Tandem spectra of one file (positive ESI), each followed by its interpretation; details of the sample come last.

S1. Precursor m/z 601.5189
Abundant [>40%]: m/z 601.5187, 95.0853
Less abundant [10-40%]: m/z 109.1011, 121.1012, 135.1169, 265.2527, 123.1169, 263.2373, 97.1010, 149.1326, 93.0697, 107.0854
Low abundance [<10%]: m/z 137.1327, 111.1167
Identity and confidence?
Ion C39H69O4+, likely [M+H-H2O]+ of C39H70O5; structure open. Elutes at 896 s.
Fragment ions: 93.0697: C7H9+ | 95.0853: C7H11+ | 97.1010: C7H13+ | 107.0854: C8H11+ | 109.1011: C8H13+ | 111.1167: C8H15+ | 121.1012: C9H13+ | 123.1169: C9H15+ | 135.1169: C10H15+ | 137.1327: C10H17+ | 149.1326: C11H17+ | 263.2373: C18H31O+ | 265.2527: C18H33O+ | 601.5187: C39H69O4+ precursor

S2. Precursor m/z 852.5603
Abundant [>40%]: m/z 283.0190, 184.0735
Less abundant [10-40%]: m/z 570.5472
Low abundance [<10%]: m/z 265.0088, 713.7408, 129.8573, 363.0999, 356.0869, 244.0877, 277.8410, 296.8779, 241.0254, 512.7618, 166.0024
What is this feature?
Ion formula probably C43H83NO13P+. This ion alone may not settle the call. Elutes at 899 s.

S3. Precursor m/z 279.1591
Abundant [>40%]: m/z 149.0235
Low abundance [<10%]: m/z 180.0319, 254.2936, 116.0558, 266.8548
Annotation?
Ion C16H23O4+, likely [M+H]+ of C16H22O4; structure open. Likely class: Benzene and substituted derivatives. Elutes at 902 s.
Ranked candidates for C16H22O4 [M+H]+: 0.27 Dibutyl phthalate, CCCCOC(=O)c1ccccc1C(=O)OCCCC | 0.07 Diisobutyl phthalate, CC(C)COC(=O)c1ccccc1C(=O)OCC(C)C | 0.07 Octyl hydrogen phthalate, CCCCCCCCOC(=O)c1ccccc1C(=O)O | 0.59 not listed
Fragment ions: 149.0235: C8H5O3+

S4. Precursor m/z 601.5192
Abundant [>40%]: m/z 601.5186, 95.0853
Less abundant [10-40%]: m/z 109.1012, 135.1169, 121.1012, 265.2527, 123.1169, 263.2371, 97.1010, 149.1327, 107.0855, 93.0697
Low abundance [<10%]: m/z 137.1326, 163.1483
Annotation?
Ion C39H69O4+, likely [M+H-H2O]+ of C39H70O5; structure open. Elutes at 907 s.
Fragment ions: 93.0697: C7H9+ | 95.0853: C7H11+ | 97.1010: C7H13+ | 107.0855: C8H11+ | 109.1012: C8H13+ | 121.1012: C9H13+ | 123.1169: C9H15+ | 135.1169: C10H15+ | 137.1326: C10H17+ | 149.1327: C11H17+ | 163.1483: C12H19+ | 263.2371: C18H31O+ | 265.2527: C18H33O+ | 601.5186: C39H69O4+ precursor

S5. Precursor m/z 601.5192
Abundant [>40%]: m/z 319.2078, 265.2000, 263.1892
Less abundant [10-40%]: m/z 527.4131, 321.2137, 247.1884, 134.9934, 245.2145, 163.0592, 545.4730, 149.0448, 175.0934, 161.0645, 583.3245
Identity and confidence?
Ion formula probably C39H69O4+. This scan alone may not settle the call. Some main peaks are unassigned, so the spectrum may be mixed. Elutes at 908 s.

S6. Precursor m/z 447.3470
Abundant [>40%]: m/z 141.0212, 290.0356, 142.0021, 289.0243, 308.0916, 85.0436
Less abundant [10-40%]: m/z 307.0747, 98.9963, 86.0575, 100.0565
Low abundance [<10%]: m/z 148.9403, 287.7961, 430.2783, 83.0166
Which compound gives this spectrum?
Ion formula probably C28H47O4+. This scan alone may not settle the call. Some main peaks are unassigned, so the spectrum may be mixed. Elutes at 909 s.

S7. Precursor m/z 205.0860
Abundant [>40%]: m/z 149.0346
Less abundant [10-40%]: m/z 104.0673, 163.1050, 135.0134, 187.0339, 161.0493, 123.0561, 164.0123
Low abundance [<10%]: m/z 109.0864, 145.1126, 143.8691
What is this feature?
Ion formula probably C12H13O3+. This scan alone may not settle the call. Some main peaks are unassigned, so the spectrum may be mixed. Elutes at 910 s.

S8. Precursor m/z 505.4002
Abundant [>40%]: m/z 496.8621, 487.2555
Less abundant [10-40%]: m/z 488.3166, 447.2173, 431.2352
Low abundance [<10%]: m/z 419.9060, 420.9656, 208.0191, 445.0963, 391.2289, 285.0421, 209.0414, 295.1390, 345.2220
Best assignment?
Ion formula probably C30H53N2O4+. This scan alone may not settle the call. Some main peaks are unassigned, so the spectrum may be mixed. Elutes at 918 s.

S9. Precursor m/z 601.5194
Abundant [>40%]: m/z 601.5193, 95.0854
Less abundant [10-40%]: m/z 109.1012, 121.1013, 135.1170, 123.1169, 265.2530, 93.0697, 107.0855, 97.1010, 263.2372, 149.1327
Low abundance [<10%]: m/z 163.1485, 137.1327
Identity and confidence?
Ion C39H69O4+, likely [M+H-H2O]+ of C39H70O5; structure open. Elutes at 918 s.
Fragment ions: 93.0697: C7H9+ | 95.0854: C7H11+ | 97.1010: C7H13+ | 107.0855: C8H11+ | 109.1012: C8H13+ | 121.1013: C9H13+ | 123.1169: C9H15+ | 135.1170: C10H15+ | 137.1327: C10H17+ | 149.1327: C11H17+ | 163.1485: C12H19+ | 263.2372: C18H31O+ | 265.2530: C18H33O+ | 601.5193: C39H69O4+ precursor

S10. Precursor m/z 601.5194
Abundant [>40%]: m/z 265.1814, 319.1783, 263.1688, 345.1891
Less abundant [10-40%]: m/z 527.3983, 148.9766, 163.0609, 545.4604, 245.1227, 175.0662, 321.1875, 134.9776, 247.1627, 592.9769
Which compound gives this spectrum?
Ion formula C39H69O4+; adduct and structure open. This scan alone may not settle the call. Some main peaks are unassigned, so the spectrum may be mixed. Elutes at 919 s.

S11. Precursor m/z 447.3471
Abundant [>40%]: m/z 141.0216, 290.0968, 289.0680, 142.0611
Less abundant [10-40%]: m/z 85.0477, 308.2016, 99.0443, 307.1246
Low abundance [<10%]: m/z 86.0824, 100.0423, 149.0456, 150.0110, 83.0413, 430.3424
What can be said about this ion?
Ion formula probably C28H47O4+. This scan alone may not settle the call. Some main peaks are unassigned, so the spectrum may be mixed. Elutes at 920 s.

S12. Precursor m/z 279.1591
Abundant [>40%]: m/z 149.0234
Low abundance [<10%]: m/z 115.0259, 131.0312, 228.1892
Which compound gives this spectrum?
Ion C16H23O4+, likely [M+H]+ of C16H22O4; structure open. Likely class: Benzene and substituted derivatives. Elutes at 922 s.
Ranked candidates for C16H22O4 [M+H]+: 0.27 Dibutyl phthalate, CCCCOC(=O)c1ccccc1C(=O)OCCCC | 0.06 Diisobutyl phthalate, CC(C)COC(=O)c1ccccc1C(=O)OCC(C)C | 0.06 Octyl hydrogen phthalate, CCCCCCCCOC(=O)c1ccccc1C(=O)O | 0.61 not listed
Fragment ions: 149.0234: C8H5O3+

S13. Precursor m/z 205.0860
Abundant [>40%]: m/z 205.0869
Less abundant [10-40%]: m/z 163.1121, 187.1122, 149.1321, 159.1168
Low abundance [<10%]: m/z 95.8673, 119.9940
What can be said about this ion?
Ion formula C12H13O3+; adduct and structure open. This scan alone may not settle the call. Elutes at 924 s.

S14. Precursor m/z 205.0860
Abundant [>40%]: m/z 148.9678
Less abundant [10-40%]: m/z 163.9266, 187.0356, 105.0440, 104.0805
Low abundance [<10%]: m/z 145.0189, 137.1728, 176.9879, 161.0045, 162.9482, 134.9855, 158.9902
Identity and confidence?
Ion formula probably C12H13O3+. This scan alone may not settle the call. Some main peaks are unassigned, so the spectrum may be mixed. Elutes at 926 s.

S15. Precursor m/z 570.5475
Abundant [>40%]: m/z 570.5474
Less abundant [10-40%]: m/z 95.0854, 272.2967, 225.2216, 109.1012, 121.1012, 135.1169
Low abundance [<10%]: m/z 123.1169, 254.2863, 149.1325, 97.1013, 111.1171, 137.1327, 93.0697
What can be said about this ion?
Low-mass fragments fit 149.1325 C11H17+, 137.1327 C10H17+, 135.1169 C10H15+, 123.1169 C9H15+, 121.1012 C9H13+, 111.1171 C8H15+, 109.1012 C8H13+, 97.1013 C7H13+, 95.0854 C7H11+, 93.0697 C7H9+. Formula: undetermined. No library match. Elutes at 928 s.

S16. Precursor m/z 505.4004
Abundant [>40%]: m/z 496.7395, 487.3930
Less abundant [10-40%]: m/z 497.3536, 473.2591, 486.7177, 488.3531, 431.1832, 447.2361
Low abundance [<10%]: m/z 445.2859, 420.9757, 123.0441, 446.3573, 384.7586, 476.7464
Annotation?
Ion formula probably C30H53N2O4+. This scan alone may not settle the call. Some main peaks are unassigned, so the spectrum may be mixed. Elutes at 929 s.

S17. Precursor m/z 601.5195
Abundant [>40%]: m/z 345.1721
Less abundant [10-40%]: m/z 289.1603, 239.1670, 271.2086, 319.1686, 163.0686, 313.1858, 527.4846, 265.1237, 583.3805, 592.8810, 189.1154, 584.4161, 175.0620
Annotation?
Ion formula C39H69O4+; adduct and structure open. This scan alone may not settle the call. Some main peaks are unassigned, so the spectrum may be mixed. Elutes at 932 s.

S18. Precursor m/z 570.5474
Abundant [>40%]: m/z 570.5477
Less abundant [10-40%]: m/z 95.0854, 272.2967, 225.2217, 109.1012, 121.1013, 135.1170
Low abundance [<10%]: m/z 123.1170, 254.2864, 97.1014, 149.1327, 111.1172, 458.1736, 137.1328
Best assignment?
Low-mass fragments fit 149.1327 C11H17+, 137.1328 C10H17+, 135.1170 C10H15+, 123.1170 C9H15+, 121.1013 C9H13+, 111.1172 C8H15+, 109.1012 C8H13+, 97.1014 C7H13+, 95.0854 C7H11+. Formula: undetermined. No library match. Elutes at 938 s.

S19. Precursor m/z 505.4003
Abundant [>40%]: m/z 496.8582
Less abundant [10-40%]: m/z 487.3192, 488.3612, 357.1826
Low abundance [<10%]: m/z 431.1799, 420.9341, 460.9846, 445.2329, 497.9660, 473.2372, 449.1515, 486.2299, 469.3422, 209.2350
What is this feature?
Ion formula probably C30H53N2O4+. This scan alone may not settle the call. Some main peaks are unassigned, so the spectrum may be mixed. Elutes at 940 s.

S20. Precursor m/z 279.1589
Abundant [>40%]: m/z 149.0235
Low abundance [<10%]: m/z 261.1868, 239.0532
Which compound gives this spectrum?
Ion C16H23O4+, likely [M+H]+ of C16H22O4; structure open. Likely class: Benzene and substituted derivatives. Elutes at 943 s.
Ranked candidates for C16H22O4 [M+H]+: 0.27 Dibutyl phthalate, CCCCOC(=O)c1ccccc1C(=O)OCCCC | 0.07 Diisobutyl phthalate, CC(C)COC(=O)c1ccccc1C(=O)OCC(C)C | 0.06 Octyl hydrogen phthalate, CCCCCCCCOC(=O)c1ccccc1C(=O)O | 0.60 not listed
Fragment ions: 149.0235: C8H5O3+

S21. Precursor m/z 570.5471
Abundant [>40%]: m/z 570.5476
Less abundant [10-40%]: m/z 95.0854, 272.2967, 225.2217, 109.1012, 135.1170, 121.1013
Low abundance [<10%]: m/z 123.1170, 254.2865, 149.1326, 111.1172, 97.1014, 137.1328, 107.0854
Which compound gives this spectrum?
Low-mass fragments fit 149.1326 C11H17+, 137.1328 C10H17+, 135.1170 C10H15+, 123.1170 C9H15+, 121.1013 C9H13+, 111.1172 C8H15+, 109.1012 C8H13+, 107.0854 C8H11+, 97.1014 C7H13+, 95.0854 C7H11+. Formula: undetermined. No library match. Elutes at 949 s.

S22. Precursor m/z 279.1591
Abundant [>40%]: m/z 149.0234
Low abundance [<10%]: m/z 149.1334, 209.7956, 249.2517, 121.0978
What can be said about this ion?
Ion C16H23O4+, likely [M+H]+ of C16H22O4; structure open. Likely class: Benzene and substituted derivatives. Elutes at 954 s.
Ranked candidates for C16H22O4 [M+H]+: 0.32 Dibutyl phthalate, CCCCOC(=O)c1ccccc1C(=O)OCCCC | 0.07 Octyl hydrogen phthalate, CCCCCCCCOC(=O)c1ccccc1C(=O)O | 0.06 Diisobutyl phthalate, CC(C)COC(=O)c1ccccc1C(=O)OCC(C)C | 0.55 not listed
Fragment ions: 149.0234: C8H5O3+

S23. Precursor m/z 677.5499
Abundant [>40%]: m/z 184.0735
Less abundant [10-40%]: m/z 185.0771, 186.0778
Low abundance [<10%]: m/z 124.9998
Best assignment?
Ion formula probably C37H76N2O6P+. The selected precursor is its M+2 isotope peak. Elutes at 956 s.

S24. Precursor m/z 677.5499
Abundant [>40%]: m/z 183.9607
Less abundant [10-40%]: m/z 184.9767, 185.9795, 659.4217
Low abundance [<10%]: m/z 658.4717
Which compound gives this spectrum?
Likely inorganic or metal-containing ion. Elutes at 957 s.

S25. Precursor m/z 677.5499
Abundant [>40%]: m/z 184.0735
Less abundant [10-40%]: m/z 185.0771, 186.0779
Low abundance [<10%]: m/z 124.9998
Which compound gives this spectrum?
Ion formula probably C37H76N2O6P+. The selected precursor is its M+2 isotope peak. Elutes at 962 s.

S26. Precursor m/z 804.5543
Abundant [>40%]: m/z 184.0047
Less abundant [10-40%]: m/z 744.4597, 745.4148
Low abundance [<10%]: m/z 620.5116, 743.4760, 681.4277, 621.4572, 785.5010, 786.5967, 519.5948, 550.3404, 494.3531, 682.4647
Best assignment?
Ion formula probably C46H79NO8P+. This scan alone may not settle the call. Elutes at 973 s.

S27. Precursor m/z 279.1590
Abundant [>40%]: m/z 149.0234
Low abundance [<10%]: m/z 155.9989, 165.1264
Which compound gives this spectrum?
Ion C16H23O4+, likely [M+H]+ of C16H22O4; structure open. Likely class: Benzene and substituted derivatives. Elutes at 977 s.
Ranked candidates for C16H22O4 [M+H]+: 0.27 Dibutyl phthalate, CCCCOC(=O)c1ccccc1C(=O)OCCCC | 0.07 Diisobutyl phthalate, CC(C)COC(=O)c1ccccc1C(=O)OCC(C)C | 0.06 Octyl hydrogen phthalate, CCCCCCCCOC(=O)c1ccccc1C(=O)O | 0.60 not listed
Fragment ions: 149.0234: C8H5O3+

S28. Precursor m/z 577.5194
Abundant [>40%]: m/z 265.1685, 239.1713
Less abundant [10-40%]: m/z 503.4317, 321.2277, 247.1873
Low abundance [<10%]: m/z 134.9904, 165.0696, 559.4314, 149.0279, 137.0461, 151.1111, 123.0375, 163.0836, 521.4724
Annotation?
Ion formula C37H69O4+; adduct and structure open. This scan alone may not settle the call. Some main peaks are unassigned, so the spectrum may be mixed. Elutes at 986 s.

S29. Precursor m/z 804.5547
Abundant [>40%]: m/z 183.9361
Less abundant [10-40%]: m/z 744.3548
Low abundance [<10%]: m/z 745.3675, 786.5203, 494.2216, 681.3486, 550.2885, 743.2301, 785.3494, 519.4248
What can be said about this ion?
Ion formula probably C46H79NO8P+. This scan alone may not settle the call. Some main peaks are unassigned, so the spectrum may be mixed. Elutes at 989 s.

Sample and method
Sample origin: Homo sapiens
Instrument: LTQ Velos ETD
Study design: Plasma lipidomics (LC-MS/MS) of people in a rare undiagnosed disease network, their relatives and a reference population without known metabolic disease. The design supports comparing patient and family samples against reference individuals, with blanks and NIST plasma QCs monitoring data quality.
Method: LC-MS/MS lipidomics positive mode
Material: blood plasma
Clinical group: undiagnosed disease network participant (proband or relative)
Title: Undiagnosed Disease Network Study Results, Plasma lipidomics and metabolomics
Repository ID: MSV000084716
